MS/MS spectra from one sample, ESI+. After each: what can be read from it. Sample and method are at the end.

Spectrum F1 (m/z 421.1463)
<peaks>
137.0473;56
153.0545;66 = C8H9O3+
181.0371;139 = C8H7NO4+•
196.0607;693 = C9H10NO4+
197.0641;73
224.0558;999 = C10H10NO5+ loss of C6H15NO6
225.0596;144
242.0662;171 = C10H12NO6+ loss of C6H13NO5
</peaks>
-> Likely COc1ccc2c(c1OC)OC(OC1OC(CO)C(O)C(O)C1O)C(=O)N2O or a close isomer (C16H21NO11, [M+NH4]+). Likely class: Organooxygen compounds. (p = 0.72). Elutes at 2.2 min.
Ranked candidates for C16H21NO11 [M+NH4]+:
COc1ccc2c(c1OC)OC(OC1OC(CO)C(O)C(O)C1O)C(=O)N2O (0.72)
not listed (0.28)

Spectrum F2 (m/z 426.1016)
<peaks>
128.1071;141 = C7H14NO+
139.1233;146
161.0214;166 = C7H6NaO3+
167.1182;138
185.0422;999 = C6H10NaO5+
191.0556;282 = C7H11O6+
195.1131;294
196.0455;134 = C5H10NO7+
203.0528;231 = C6H12NaO6+
213.1242;132 = C13H18NaO+
215.1395;525
216.0273;341 = C9H7NNaO4+
231.0479;412 = C7H12NaO7+ loss of C9H9NO4
240.0188;151
244.1291;200
252.0374;174
280.0359;157
426.1004;284 = C16H21NNaO11+ precursor
</peaks>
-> C16H21NNaO11+; most likely C16H21NO11 as [M+Na]+. No structure assigned. This scan alone may not settle the call. (p = 0.77). Elutes at 2.2 min.
Ranked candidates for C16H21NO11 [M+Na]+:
COc1ccc2c(c1OC)OC(OC1OC(CO)C(O)C(O)C1O)C(=O)N2O (0.33)
COc1ccc2c(c1)OC(O)(C1(O)C(O)OC(CO)C(O)C1O)C(=O)N2OC (0.03)
COc1cc2c(cc1OC)N(O)C(=O)C(OC1OC(CO)C(O)C(O)C1O)O2 (in silico) (0.03)
COc1c(CO)ccc2c1OC(OC1OC(CO)C(O)C(O)C1O)C(=O)N2O (0.03)
not listed (0.58)

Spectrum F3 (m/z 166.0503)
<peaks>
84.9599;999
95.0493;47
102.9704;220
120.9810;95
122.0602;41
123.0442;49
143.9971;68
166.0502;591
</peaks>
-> Reads as calcium adduct ion (CaC2H12N3O3+). (p = 0.59). Elutes at 2.3 min.

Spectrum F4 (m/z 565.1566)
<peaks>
295.0596;453 = C17H11O5+
307.0597;322 = C18H11O5+
325.0706;684 = C18H13O6+
337.0705;474 = C19H13O6+
349.0711;528
361.0710;237
379.0817;999
380.0850;256
391.0817;656
397.0924;331 = C21H17O8+ loss of C5H12O6
409.0922;747
410.0955;236
427.1031;739 = C22H19O9+ loss of C4H10O5
433.0920;226 = C24H17O8+ loss of C2H12O6
481.1133;310 = C25H21O10+ loss of CH8O4
499.1240;219 = C25H23O11+ loss of CH6O3
511.1238;435 = C26H23O11+ loss of 3 H2O
529.1346;266 = C26H25O12+ loss of 2 H2O
</peaks>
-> The ion is C26H29O14+. Likely class: Flavonoids. (p = 1.00). Elutes at 2.3 min.

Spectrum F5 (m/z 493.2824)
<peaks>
84.0810;36 = C5H10N+
98.0966;90 = C6H12N+
100.0758;55 = C5H10NO+
112.1122;56 = C7H14N+
119.0493;98 = C8H7O+
120.0577;48 = C8H8O+•
129.1387;44 = C7H17N2+
155.1181;200 = C8H15N2O+
212.1759;38 = C11H22N3O+
214.1917;51 = C11H24N3O+
229.2027;110 = C11H25N4O+
251.0705;133 = C16H11O3+
265.0860;323 = C17H13O3+
266.0894;59
322.1435;42 = C20H20NO3+ loss of C8H17N3O
450.2381;65 = C26H32N3O4+ loss of C2H5N
464.2542;73 = C27H34N3O4+ loss of CH3N
493.2816;999 = C28H37N4O4+ precursor
</peaks>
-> Tentatively O=C1C2c3cc(ccc3OC2c2ccc(O)cc2)C2CC(O)=NCCCN1CCCCNCCCN2 or a related isomer (C28H36N4O4, [M+H]+). (p = 0.51). Elutes at 2.3 min.
Ranked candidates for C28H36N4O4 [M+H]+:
O=C1C2c3cc(ccc3OC2c2ccc(O)cc2)C2CC(O)=NCCCN1CCCCNCCCN2 (0.35)
O=C1CC2NCCCNCCCCN(CCCN1)C(=O)C=Cc1ccc(O)c(c1)Oc1ccc2cc1 (0.12)
O=C1CC2NCCCNCCCCN(CCCN1)C(=O)C1c3c(cccc32)OC1c1ccc(O)cc1 (0.11)
O=C1CC2NCCCCNCCCN(CCCN1)C(=O)C1c3cc2ccc3OC1c1ccc(O)cc1 (0.06)
not listed (0.36)

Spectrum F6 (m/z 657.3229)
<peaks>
86.0967;44 = C5H12N+
217.1342;242 = C13H17N2O+
245.1128;999
268.1662;52
387.2390;43
459.2238;48
489.2348;166
556.2762;89
595.3228;55 = C29H44N6NaO6+ loss of CH2O3
657.3214;443 = C30H46N6NaO9+ precursor
</peaks>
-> C30H46N6NaO9+; most likely C30H46N6O9 as [M+Na]+. No structure assigned. This scan alone may not settle the call. (p = 0.77). Elutes at 2.3 min.
Ranked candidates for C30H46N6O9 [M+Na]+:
CC(C)CC(NC(=O)C1CCCN1C(=O)C1CCC(=O)N1)C(=O)N1CCCC1C(=O)N1CCCC1C(=O)NC(C(=O)O)C(C)O (in silico) (0.09)
CCC(C)C(NC(=O)C1CCCN1C(=O)C1CCC(=O)N1)C(=O)N1CCCC1C(=O)N1CCCC1C(=O)NC(C(=O)O)C(C)O (in silico) (0.05)
not listed (0.86)

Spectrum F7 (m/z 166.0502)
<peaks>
84.9599;147
95.0492;112 = C6H7O+ loss of C2HNO2
96.0525;8
102.9703;24
110.0602;50 = C6H8NO+ loss of C2O2
120.9809;6
122.0601;112 = C7H8NO+ loss of CO2
123.0441;142 = C7H7O2+ loss of HNCO
124.0474;12
125.9865;6
138.0550;29 = C7H8NO2+ loss of CO
141.0548;24
143.9969;9
151.0266;25 = C7H5NO3+•
166.0500;999 = C8H8NO3+ precursor
</peaks>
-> The ion is C8H8NO3+. Likely class: Benzoxazoles. May be an in-source fragment. (p = 1.00). Elutes at 2.4 min.

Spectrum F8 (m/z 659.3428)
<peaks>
217.1341;267 = C13H17N2O+
218.1375;43
245.0896;48
245.1171;999 = C15H17O3+
246.1203;125
268.1653;65 = C13H22N3O3+
387.2403;43
489.2347;128 = C24H33N4O7+ loss of C8H14N2O2
490.2409;50
</peaks>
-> Likely CC(NC(=O)C(N)C(C)C)C(=O)N1CCCC1C(=O)NC(Cc1ccccc1)C(=O)N1CCCC1C(=O)NC(CCC(=O)O)C(=O)O or a close isomer (C32H46N6O9, [M+H]+). (p = 0.79). Elutes at 2.4 min.
Ranked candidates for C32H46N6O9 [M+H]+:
CC(NC(=O)C(N)C(C)C)C(=O)N1CCCC1C(=O)NC(Cc1ccccc1)C(=O)N1CCCC1C(=O)NC(CCC(=O)O)C(=O)O (0.79)
not listed (0.21)

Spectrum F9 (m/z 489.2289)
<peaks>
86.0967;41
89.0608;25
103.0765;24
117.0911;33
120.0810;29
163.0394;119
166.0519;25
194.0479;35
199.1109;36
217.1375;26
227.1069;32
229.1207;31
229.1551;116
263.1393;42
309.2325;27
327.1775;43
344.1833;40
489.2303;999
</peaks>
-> Precursor loses C6H10O5 to 327.1775. By mass alone: 120.0810 C8H10N+, 89.0608 C4H9O2+, 86.0967 C5H12N+. Possible markers: 120.0810 (phenylalanine immonium), 89.0608 (polyethylene glycol unit), 86.0967 (leucine or isoleucine immonium). Elutes at 2.5 min.

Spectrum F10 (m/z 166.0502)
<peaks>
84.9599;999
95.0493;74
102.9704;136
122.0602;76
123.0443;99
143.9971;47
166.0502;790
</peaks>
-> The ion is C8H8NO3+. May be an in-source fragment. Much of the strong signal is not assigned to this ion. Elutes at 2.5 min.

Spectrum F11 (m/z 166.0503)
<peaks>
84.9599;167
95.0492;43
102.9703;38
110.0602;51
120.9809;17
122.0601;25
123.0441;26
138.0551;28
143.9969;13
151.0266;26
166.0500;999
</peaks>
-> Reads as calcium adduct ion (CaC2H12N3O3+). (p = 0.59). Elutes at 2.6 min.

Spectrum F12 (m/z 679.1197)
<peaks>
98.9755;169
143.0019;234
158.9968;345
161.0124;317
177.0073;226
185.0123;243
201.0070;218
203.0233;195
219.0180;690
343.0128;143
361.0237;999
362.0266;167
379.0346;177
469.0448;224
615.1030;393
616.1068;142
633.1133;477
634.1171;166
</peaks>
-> Precursor loses CH2O2 to 633.1133, CH2O2 + H2O to 615.1030. Elutes at 2.7 min.

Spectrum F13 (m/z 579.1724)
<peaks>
85.0286;234 = C4H5O2+
287.0538;61 = C15H11O6+
299.0546;292 = C16H11O6+
311.0553;82 = C17H11O6+
325.0702;85 = C18H13O6+
329.0655;800 = C17H13O7+
330.0688;171
351.0868;98 = C20H15O6+
353.0660;483 = C19H13O7+
354.0695;124
379.0817;534
380.0849;143
397.0923;999 = C21H17O8+ loss of C6H14O6
398.0957;264
415.1027;199 = C21H19O9+ loss of C6H12O5
433.1134;562 = C21H21O10+ loss of C6H10O4
433.2407;134
434.1164;155
</peaks>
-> Tentatively CC1OC(OC2C(c3c(O)cc4oc(-c5ccc(O)c(O)c5)cc(=O)c4c3O)OC(C)C(O)C2O)C(O)C(O)C1O or a related isomer (C27H30O14, [M+H]+). Likely class: Flavonoids. (p = 0.51). Elutes at 2.7 min.
Ranked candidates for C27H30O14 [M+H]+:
CC1OC(OC2C(c3c(O)cc4oc(-c5ccc(O)c(O)c5)cc(=O)c4c3O)OC(C)C(O)C2O)C(O)C(O)C1O (0.11)
not listed (0.89)

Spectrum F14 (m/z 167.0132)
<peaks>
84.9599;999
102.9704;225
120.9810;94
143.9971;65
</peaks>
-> Reads as inorganic or metal-containing ion. (p = 0.80). Elutes at 2.7 min.

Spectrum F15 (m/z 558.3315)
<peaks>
98.0602;53 = C5H8NO+
126.0550;77 = C6H8NO2+
171.1494;48 = C9H19N2O+
195.1133;54 = C10H15N2O2+
263.1391;637 = C14H19N2O3+
264.1423;113
360.1924;999 = C19H26N3O4+ loss of C10H18N2O2
361.1958;260
</peaks>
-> Likely CC(C)C(N)C(=O)NC(C(=O)N1CCCC1C(=O)N1CCCC1C(=O)NC(Cc1ccccc1)C(=O)O)C(C)C or a close isomer (C29H43N5O6, [M+H]+). Likely class: Polypeptides. (p = 0.78). Elutes at 2.8 min.
Ranked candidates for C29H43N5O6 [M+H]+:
CC(C)C(N)C(=O)NC(C(=O)N1CCCC1C(=O)N1CCCC1C(=O)NC(Cc1ccccc1)C(=O)O)C(C)C (0.78)
not listed (0.22)

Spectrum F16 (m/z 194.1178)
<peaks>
81.0702;69 = C6H9+ loss of C5H7NO2
89.0599;66
93.0701;45 = C7H9+ loss of C4H7NO2
95.0857;35 = C7H11+ loss of C4H5NO2
107.0493;33 = C7H7O+ loss of C4H9NO
110.0602;48 = C6H8NO+ loss of C5H8O
113.9639;48
131.9743;26
133.1012;29 = C10H13+ loss of CH3NO2
135.0443;475 = C8H7O2+ loss of C3H9N
135.1170;36 = C10H15+ loss of CHNO2
136.0477;45
137.0965;37 = C9H13O+ loss of C2H3NO
145.0285;28
154.1229;159
166.0501;104
177.0546;44
194.1178;999 = C11H16NO2+ precursor
</peaks>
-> C11H16NO2+; most likely C11H15NO2 as [M+H]+. No structure assigned. (p = 0.83). Elutes at 2.8 min.
Ranked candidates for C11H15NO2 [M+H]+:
1,3-Benzodioxolylbutanamine, CCC(N)Cc1ccc2c(c1)OCO2 (0.13)
CNC(C)Cc1cccc(C(=O)O)c1 (in silico) (0.05)
not listed (0.82)

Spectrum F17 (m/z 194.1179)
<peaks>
89.0598;74
93.0699;21 = C7H9+ loss of C4H7NO2
107.0493;35 = C7H7O+ loss of C4H9NO
107.0857;23 = C8H11+ loss of C3H5NO2
110.0601;50 = C6H8NO+ loss of C5H8O
113.9638;52
131.9744;31
133.0862;27
135.0442;512 = C8H7O2+ loss of C3H9N
135.1169;29 = C10H15+ loss of CHNO2
136.0476;51
153.0911;83 = C9H13O2+ loss of C2H3N
166.0501;88
178.0500;24
194.1177;999 = C11H16NO2+ precursor
</peaks>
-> Ion formula probably C11H16NO2+. (p = 0.88). Elutes at 2.9 min.

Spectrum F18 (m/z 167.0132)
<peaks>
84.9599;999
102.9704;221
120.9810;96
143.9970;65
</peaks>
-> Reads as inorganic or metal-containing ion. (p = 0.80). Elutes at 2.9 min.

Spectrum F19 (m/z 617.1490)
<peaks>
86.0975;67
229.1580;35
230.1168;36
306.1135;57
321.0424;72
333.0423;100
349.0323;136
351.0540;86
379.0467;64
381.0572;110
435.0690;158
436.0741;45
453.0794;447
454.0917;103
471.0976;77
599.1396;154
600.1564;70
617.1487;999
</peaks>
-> Precursor loses H2O to 599.1396. Tentative formulas, best first: C24H29N2O17+, score 0.10. Elutes at 2.9 min.

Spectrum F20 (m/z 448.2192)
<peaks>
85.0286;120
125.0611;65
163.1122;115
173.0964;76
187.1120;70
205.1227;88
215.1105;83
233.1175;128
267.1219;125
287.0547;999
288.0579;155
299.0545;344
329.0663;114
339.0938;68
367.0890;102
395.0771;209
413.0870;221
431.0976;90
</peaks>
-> By mass alone: 163.1122 C11H15O+, 85.0286 C4H5O2+. Elutes at 2.9 min.

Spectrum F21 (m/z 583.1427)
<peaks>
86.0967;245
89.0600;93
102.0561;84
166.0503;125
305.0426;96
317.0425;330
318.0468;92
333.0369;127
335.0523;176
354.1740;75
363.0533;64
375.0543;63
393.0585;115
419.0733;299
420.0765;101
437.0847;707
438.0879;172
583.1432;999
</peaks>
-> Precursor loses C6H10O4 to 437.0847. By mass alone: 89.0600 C4H9O2+, 86.0967 C5H12N+. Possible markers: 86.0967 (leucine or isoleucine immonium). Tentative formulas, best first: C24H27N2O15+, score 0.23. Elutes at 3.0 min.

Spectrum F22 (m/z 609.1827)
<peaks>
85.0286;289 = C4H5O2+
299.0545;698 = C16H11O6+
313.0699;394 = C17H13O6+
315.0493;679 = C16H11O7+
329.0652;215 = C17H13O7+
339.0868;420 = C19H15O6+
367.0814;540 = C20H15O7+
381.0971;165 = C21H17O7+
395.0764;999
396.0798;284
409.0919;408
413.0869;528 = C21H17O9+ loss of C7H16O6
414.0905;154
427.1025;581 = C22H19O9+ loss of C6H14O6
428.1058;166
431.0974;307 = C21H19O10+ loss of C7H14O5
445.1130;426 = C22H21O10+ loss of C6H12O5
463.1236;173 = C22H23O11+ loss of C6H10O4
</peaks>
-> The ion is C28H33O15+. Likely class: Flavonoids. (p = 0.99). Elutes at 3.0 min.

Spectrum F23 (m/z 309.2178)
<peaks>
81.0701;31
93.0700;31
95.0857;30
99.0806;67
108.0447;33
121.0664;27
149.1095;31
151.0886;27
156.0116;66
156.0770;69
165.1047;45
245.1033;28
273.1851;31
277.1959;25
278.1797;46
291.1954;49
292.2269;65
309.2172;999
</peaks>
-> Ion formula probably C17H29N2O3+. This scan alone may not settle the call. Elutes at 3.0 min.

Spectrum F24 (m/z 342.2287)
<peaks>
86.0967;61 = C5H12N+
107.0870;42
109.0661;46
278.2110;153 = C17H28NO2+ loss of CH2O2 + H2O
279.2152;50
296.1903;54
296.2217;999 = C17H30NO3+ loss of CH2O2
297.2253;227
326.2028;41
342.2282;307 = C18H32NO5+ precursor
</peaks>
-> Ion formula probably C18H32NO5+. (p = 0.80). Elutes at 3.1 min.

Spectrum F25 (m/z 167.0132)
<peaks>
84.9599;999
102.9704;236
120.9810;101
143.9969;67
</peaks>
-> Reads as inorganic or metal-containing ion. (p = 0.80). Elutes at 3.1 min.

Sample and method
Organism: Zea mays
Mass spectrometer: Q-Exactive
Preparation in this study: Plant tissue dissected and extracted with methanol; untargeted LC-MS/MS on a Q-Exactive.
Extract: methanol
Treatment: untreated control
Material: corn plant tissue
Title: Corn-Bacillus Interaction V
Tags: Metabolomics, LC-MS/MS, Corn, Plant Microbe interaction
